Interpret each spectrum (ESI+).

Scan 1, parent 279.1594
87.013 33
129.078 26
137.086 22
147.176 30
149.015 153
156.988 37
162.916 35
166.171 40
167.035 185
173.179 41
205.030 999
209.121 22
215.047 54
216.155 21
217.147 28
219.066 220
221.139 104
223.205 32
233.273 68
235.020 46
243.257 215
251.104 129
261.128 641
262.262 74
Composition C16H23O4+; not identified further. A better scan would help confirm this. Much of the strong signal is not assigned to this ion. It comes off at 6.0 min.

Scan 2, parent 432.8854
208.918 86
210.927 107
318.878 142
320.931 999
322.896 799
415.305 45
Likely inorganic or metal-containing ion. A better scan would help confirm this. It comes off at 5.8 min.

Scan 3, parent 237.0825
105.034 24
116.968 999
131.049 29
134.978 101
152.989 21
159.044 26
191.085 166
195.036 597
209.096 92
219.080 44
Likely calcium adduct ion: CaC8H21O3S+. A better scan would help confirm this. It comes off at 6.2 min.

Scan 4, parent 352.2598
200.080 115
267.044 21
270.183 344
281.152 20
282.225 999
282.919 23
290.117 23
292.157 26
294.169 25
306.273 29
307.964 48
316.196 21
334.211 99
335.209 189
Tentative composition C19H34N3O3+. A better scan would help confirm this. Much of the strong signal is not assigned to this ion. It comes off at 5.9 min.

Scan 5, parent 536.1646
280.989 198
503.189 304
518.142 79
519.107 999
Likely siloxane background ion. A better scan would help confirm this. It comes off at 6.3 min.

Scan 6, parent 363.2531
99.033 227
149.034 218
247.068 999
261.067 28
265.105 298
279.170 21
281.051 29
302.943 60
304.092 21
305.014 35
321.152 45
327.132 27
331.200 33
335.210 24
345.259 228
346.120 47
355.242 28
Composition C22H35O4+; not identified further. A better scan would help confirm this. Much of the strong signal is not assigned to this ion. It comes off at 6.0 min.

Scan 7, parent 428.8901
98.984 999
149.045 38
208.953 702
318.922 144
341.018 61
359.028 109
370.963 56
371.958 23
Composition C9H16Cl6O4P+; not identified further. It comes off at 6.1 min.

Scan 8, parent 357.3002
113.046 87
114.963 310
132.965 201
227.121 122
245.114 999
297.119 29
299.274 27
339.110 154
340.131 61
Composition C21H41O4+; not identified further. A better scan would help confirm this. Much of the strong signal is not assigned to this ion. It comes off at 5.4 min.

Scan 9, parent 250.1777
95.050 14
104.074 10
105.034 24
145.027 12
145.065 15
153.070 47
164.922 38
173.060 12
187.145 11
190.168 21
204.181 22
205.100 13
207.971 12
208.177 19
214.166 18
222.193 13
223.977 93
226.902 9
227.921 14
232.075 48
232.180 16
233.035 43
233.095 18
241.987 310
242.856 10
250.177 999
Composition C13H25NNaO2+; not identified further. This ion alone may not settle the call. It comes off at 6.5 min.

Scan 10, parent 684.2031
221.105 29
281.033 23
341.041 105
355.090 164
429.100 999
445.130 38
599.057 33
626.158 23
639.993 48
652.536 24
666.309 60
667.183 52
Likely siloxane background ion. A better scan would help confirm this. It comes off at 5.4 min.

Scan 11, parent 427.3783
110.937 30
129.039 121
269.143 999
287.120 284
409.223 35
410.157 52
Composition C26H51O4+; not identified further. A better scan would help confirm this. Much of the strong signal is not assigned to this ion. It comes off at 5.7 min.

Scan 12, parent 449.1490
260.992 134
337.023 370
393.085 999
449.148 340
Tentative composition C19H31O8P2+. A better scan would help confirm this. It comes off at 5.4 min.
Assigned peaks: 260.992 = C5H11O8P2+; 337.023 = C11H15O8P2+; 393.085 = C15H23O8P2+ (C4H8 lost); 449.148 = C19H31O8P2+ precursor
Chance of each structure for C19H30O8P2 [M+H]+: 32% CC(C)(C)c1ccc(OP2(=O)OCC3(COP(=O)(O)OC3)CO2)c(C(C)(C)C)c1; 68% other

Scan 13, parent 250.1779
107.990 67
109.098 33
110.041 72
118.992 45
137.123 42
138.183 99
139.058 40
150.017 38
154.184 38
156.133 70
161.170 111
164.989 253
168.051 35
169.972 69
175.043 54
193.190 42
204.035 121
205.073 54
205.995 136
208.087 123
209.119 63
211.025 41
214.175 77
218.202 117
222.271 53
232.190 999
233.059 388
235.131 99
Tentative composition C13H25NNaO2+. This ion alone may not settle the call. Much of the strong signal is not assigned to this ion. It comes off at 5.5 min.

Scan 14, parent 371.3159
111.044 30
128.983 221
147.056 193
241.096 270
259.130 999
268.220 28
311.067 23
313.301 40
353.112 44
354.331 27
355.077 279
Composition C22H43O4+; not identified further. A better scan would help confirm this. Much of the strong signal is not assigned to this ion. It comes off at 5.7 min.

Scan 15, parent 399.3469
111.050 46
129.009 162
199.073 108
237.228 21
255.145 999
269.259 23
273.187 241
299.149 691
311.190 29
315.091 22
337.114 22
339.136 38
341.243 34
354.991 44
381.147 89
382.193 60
Composition C24H47O4+; not identified further. A better scan would help confirm this. Much of the strong signal is not assigned to this ion. It comes off at 5.3 min.

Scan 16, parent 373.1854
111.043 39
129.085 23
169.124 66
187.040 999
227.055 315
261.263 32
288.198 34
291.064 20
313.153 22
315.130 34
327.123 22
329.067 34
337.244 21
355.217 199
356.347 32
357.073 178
Composition C18H29O8+; not identified further. A better scan would help confirm this. It comes off at 6.3 min.
Assigned peaks: 187.040 = C11H7O3+; 227.055 = C10H11O6+
Chance of each structure: 9% CC1COC(=O)CCCCC(=O)OC(C)COC(=O)CCCCC(=O)O1 as [M+H]+ (in silico); 5% CC(COC(=O)CCCCC(=O)O)OCC(C)OC(=O)CCCCC(=O)O as [M+H-H2O]+; 3% O=C1CCCCC(=O)OCCCOC(=O)CCCCC(=O)OCCCO1 as [M+H]+ (in silico); 83% other

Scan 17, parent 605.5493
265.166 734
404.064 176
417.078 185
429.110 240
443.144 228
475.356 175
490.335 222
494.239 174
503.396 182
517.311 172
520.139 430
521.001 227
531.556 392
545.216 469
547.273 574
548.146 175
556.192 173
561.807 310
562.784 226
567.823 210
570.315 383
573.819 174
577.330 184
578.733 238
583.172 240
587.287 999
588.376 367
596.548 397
Composition C39H73O4+; not identified further. A better scan would help confirm this. It comes off at 6.3 min.

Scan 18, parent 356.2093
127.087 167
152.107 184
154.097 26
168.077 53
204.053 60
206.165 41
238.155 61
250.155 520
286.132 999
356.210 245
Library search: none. Formula: undetermined. Low-mass fragments fit 152.107 C9H14NO+, 127.087 C6H11N2O+. It comes off at 6.1 min.

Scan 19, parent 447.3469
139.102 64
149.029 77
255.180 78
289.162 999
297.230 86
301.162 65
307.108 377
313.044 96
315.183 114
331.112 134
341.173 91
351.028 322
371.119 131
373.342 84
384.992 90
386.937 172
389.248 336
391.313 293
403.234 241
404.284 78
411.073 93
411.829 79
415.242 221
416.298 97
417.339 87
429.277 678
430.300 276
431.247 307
Tentative composition C28H47O4+. A better scan would help confirm this. Much of the strong signal is not assigned to this ion. It comes off at 5.6 min.

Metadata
Species: Homo sapiens
Instrument: LTQ Orbitrap Velos
Preparation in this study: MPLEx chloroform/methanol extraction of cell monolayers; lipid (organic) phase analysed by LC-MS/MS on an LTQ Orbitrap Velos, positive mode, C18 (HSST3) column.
Material: cultured lung cells, lipid extract
Strain: Calu-3
Treatment: mock infection
Time: 7 h
Extract: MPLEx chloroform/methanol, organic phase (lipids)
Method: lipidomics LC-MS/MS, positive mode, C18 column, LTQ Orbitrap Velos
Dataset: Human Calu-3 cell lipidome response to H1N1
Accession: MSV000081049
